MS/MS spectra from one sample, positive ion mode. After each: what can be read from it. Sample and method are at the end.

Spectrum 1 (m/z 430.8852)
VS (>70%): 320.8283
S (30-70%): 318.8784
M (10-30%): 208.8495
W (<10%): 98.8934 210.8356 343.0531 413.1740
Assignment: Likely inorganic or metal-containing ion. Confidence 0.80. RT = 0.1 min

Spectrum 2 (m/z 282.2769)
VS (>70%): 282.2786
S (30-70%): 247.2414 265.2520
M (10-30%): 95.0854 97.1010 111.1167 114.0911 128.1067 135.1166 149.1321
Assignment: Tentatively the lipid FA 18:1 amide (C18H35NO, [M+H]+). Confidence 0.53. RT = 0.1 min.
Peak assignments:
282.2786 C18H36NO+ (precursor)
265.2520 C18H33O+ (loss of NH3)
247.2414 C18H31+ (loss of H2O + NH3)
149.1321 C11H17+ (loss of C7H19NO)
135.1166 C10H15+ (loss of C8H21NO)
128.1067 C7H14NO+ (loss of C11H22)
114.0911 C6H12NO+ (loss of C12H24)
111.1167 C8H15+ (loss of C10H21NO)
97.1010 C7H13+ (loss of C11H23NO)
95.0854 C7H11+ (loss of C11H25NO)

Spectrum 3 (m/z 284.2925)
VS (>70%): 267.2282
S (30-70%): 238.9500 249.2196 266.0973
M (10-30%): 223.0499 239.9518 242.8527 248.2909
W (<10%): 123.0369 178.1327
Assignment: Ion formula probably C18H38NO+. This scan alone may not settle the call. Some main peaks are unassigned, so the spectrum may be mixed. RT = 0.1 min

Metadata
Organism: Mus musculus
Mass spectrometer: LTQ Orbitrap Velos
Sample: extract: MPLEx chloroform/methanol, lipid phase; method: LC-MS/MS lipidomics, positive mode, C18 150 mm; material: brain cortex; treatment: wild-type West Nile virus; strain: C57BL/6J; time: 6 days
Study: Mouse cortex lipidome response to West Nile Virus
Keywords: omics, lipidomics, WNV
